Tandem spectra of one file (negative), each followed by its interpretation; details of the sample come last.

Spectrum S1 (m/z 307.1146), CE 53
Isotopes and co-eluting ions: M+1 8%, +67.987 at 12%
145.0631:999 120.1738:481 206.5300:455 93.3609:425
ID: Tentative composition C11H19N2O8-. Another ion of the same compound would help confirm this. Much of the strong signal is not assigned to this ion. It comes off at 12.4 min.

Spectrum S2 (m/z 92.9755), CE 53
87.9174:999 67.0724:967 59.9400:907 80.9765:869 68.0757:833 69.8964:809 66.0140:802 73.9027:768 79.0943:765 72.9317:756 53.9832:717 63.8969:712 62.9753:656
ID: Reads as inorganic or metal-containing ion. Confidence 0.65. The spectrum may be mixed. It comes off at 19.1 min.

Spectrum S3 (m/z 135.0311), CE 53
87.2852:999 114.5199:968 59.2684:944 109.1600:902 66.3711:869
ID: Tentative composition C5H3N4O-. This scan alone may not settle the call. The spectrum may be mixed. It comes off at 19.3 min.

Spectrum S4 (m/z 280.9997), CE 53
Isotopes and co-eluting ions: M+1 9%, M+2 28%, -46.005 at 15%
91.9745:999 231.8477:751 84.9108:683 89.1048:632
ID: Reads as inorganic or metal-containing ion. Confidence 0.65. It comes off at 16.9 min.

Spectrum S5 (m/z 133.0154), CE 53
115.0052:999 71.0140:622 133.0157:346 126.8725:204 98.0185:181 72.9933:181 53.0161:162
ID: Neutral losses: H2O to 115.0052. No confident formula. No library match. The spectrum may be mixed. It comes off at 15.8 min.

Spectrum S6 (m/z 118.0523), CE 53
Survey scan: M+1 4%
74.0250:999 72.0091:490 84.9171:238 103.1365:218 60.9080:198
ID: No confident formula. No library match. It comes off at 13.8 min.

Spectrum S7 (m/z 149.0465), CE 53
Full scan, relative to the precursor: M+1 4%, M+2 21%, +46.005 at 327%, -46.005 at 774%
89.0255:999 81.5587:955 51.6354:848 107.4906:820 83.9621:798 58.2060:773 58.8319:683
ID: Tentative composition C6H5N4O-. Another ion of the same compound would help confirm this. Much of the strong signal is not assigned to this ion. It comes off at 14.3 min.

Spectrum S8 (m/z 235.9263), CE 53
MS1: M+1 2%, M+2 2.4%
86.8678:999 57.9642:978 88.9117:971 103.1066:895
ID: Reads as inorganic or metal-containing ion. Confidence 0.65. It comes off at 12.7 min.

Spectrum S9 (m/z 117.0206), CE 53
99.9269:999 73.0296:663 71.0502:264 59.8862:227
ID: Tentative composition C5HN4-. Another ion of the same compound would help confirm this. The spectrum may be mixed. It comes off at 17.2 min.

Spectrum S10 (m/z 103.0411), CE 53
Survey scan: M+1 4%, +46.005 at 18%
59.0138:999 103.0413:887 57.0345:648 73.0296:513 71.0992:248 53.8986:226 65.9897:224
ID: No confident formula. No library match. It comes off at 13.4 min.

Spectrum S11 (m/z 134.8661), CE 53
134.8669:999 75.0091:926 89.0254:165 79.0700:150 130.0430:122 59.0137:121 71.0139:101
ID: No confident formula. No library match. The spectrum may be mixed. It comes off at 14.0 min.

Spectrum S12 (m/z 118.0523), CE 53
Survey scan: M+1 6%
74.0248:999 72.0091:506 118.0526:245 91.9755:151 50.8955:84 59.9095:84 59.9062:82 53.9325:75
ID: No confident formula. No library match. It comes off at 12.6 min.

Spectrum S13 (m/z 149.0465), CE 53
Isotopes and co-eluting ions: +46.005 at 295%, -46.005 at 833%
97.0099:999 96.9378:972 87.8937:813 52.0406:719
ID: Tentative composition C6H5N4O-. Much of the strong signal is not assigned to this ion. It comes off at 16.3 min.

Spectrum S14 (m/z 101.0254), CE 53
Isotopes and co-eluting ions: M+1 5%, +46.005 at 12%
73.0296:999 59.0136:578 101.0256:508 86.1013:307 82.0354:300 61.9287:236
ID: No confident formula. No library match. It comes off at 14.2 min.

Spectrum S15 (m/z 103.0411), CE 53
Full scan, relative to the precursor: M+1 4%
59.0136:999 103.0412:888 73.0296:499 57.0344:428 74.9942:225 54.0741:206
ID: No confident formula. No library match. It comes off at 15.4 min.

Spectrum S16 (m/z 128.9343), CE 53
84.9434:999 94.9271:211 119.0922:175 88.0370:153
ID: Reads as inorganic or metal-containing ion. Confidence 0.65. The spectrum may be mixed. It comes off at 19.4 min.

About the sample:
Source: Rattus norvegicus
Acquired on: Thermo Q Exactive Orbitrap
Material: serum
Treatment: fluoxetine
Time: 3 weeks treatment
Dose: 15 mg/kg/day
Health: control (group housed)
Sample: group: Control
Study: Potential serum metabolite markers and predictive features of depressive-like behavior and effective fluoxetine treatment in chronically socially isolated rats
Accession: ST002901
